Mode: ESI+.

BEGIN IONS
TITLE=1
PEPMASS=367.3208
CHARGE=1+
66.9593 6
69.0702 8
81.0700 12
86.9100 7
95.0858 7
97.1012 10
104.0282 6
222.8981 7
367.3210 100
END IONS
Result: Ion formula probably C23H43O3+. Estimated probability 0.71.
Fragment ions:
- 367.3210 = C23H43O3+ (precursor)
- 97.1012 = C7H13+
- 95.0858 = C7H11+
- 81.0700 = C6H9+
- 69.0702 = C5H9+

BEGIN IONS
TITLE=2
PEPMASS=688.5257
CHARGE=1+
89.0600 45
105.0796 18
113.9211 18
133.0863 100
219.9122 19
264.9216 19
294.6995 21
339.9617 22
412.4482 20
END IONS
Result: Fragments with one fitting formula: 133.0863 C6H13O3+, 89.0600 C4H9O2+. No formula scored well. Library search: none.

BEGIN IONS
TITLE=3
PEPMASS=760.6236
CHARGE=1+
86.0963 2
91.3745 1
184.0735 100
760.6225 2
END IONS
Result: Lipid PC O-35:1 (C43H86NO7P, [M+H]+); chains and positions are not fixed. Estimated probability 0.93.
Fragment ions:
- 760.6225 = C43H87NO7P+ (precursor)
- 184.0735 = C5H15NO4P+

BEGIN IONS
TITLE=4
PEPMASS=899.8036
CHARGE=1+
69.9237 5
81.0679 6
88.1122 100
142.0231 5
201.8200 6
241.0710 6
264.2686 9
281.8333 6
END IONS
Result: C53H107N2O8+; most likely C53H103NO8 as [M+NH4]+. No structure assigned. Estimated probability 0.72.
Fragment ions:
- 264.2686 = C18H34N+
- 241.0710 = C11H13O6+
- 88.1122 = C5H14N+

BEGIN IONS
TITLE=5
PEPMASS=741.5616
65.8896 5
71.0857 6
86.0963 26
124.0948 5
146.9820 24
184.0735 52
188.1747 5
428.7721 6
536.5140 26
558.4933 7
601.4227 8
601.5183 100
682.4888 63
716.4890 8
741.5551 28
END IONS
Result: Tentatively the lipid PC O-32:1 (C40H80NO7P, [M+Na]+). The selected precursor is its M+1 isotope peak. Estimated probability 0.51.

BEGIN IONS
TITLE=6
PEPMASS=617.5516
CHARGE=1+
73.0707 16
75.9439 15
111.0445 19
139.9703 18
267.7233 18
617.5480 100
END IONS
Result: Ion formula probably C40H73O4+.

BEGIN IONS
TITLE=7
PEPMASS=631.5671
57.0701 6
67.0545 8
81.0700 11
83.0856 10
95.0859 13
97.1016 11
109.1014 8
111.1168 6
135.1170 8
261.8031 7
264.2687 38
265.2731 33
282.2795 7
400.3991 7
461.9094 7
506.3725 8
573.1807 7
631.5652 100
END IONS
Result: Fragments with one fitting formula: 135.1170 C10H15+, 111.1168 C8H15+, 109.1014 C8H13+, 97.1016 C7H13+, 95.0859 C7H11+, 83.0856 C6H11+, 81.0700 C6H9+, 67.0545 C5H7+, 57.0701 C4H9+. No formula scored well. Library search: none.

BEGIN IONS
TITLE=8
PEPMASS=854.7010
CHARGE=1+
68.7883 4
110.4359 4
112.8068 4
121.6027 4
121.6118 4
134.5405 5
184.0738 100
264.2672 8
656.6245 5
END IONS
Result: C50H97NO7P+; most likely C50H96NO7P as [M+H]+. No structure assigned. Estimated probability 0.81.
Fragment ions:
- 184.0738 = C5H15NO4P+

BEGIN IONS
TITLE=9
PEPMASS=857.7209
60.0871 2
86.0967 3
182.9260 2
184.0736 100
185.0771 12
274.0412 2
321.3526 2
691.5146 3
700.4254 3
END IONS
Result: Likely the lipid PC O-42:2 (C50H98NO7P, [M+H]+). The selected precursor is its M+1 isotope peak. Estimated probability 0.75.

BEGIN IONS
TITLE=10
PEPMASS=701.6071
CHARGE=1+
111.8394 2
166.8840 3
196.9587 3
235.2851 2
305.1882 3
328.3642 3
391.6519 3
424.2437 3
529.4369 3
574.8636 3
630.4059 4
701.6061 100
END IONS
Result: The ion is C43H82NaO5+. This ion alone may not settle the call.

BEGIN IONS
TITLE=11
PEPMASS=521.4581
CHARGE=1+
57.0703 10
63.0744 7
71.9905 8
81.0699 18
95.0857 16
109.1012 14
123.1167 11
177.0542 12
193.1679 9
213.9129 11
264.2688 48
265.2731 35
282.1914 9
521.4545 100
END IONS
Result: Fragments with one fitting formula: 123.1167 C9H15+, 109.1012 C8H13+, 95.0857 C7H11+, 81.0699 C6H9+, 57.0703 C4H9+. No formula scored well. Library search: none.

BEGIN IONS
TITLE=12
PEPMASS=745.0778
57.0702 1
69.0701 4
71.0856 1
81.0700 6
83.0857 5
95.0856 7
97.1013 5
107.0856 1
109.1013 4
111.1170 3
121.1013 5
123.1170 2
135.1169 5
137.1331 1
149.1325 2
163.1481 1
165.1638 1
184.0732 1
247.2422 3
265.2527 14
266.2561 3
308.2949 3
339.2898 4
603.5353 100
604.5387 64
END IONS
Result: Fragments with one fitting formula: 135.1169 C10H15+, 95.0856 C7H11+, 83.0857 C6H11+, 81.0700 C6H9+. No formula scored well. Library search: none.

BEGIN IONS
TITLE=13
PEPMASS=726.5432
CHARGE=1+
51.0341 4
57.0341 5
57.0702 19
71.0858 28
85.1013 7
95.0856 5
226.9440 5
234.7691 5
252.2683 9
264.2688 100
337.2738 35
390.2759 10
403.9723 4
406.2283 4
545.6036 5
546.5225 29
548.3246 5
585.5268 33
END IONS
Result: Likely the lipid PE O-36:4 (C41H76NO7P, [M+H]+). Estimated probability 0.77.
Fragment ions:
- 585.5268 = C39H69O3+
- 545.6036 = C39H77+
- 390.2759 = C20H41NO4P+
- 337.2738 = C21H37O3+
- 264.2688 = C18H34N+
- 252.2683 = C17H34N+
- 95.0856 = C7H11+
- 85.1013 = C6H13+
- 71.0858 = C5H11+
- 57.0702 = C4H9+
- 57.0341 = C3H5O+

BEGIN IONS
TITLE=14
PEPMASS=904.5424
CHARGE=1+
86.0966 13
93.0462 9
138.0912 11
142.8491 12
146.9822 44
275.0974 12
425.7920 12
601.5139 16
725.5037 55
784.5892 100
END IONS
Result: Fragments with one fitting formula: 138.0912 C8H12NO+, 86.0966 C5H12N+. No formula scored well. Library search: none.

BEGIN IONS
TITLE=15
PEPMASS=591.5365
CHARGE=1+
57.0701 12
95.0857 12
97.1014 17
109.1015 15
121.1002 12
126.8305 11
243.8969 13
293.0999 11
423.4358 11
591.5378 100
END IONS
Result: Ion formula probably C38H71O4+.

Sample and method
Source: Homo sapiens
Instrument: Thermo Q Exactive Orbitrap
Run details: material: prostate cancer cells; extract: butanol-methanol 1:1; strain: 22Rv1; genotype: THEM6 knockout 1 (CRISPR); chromatography: Reversed phase; Acquity CSH C18 (100 x 2.1mm, 1.7um); condition: 22rv1_T6_KO1
Dataset: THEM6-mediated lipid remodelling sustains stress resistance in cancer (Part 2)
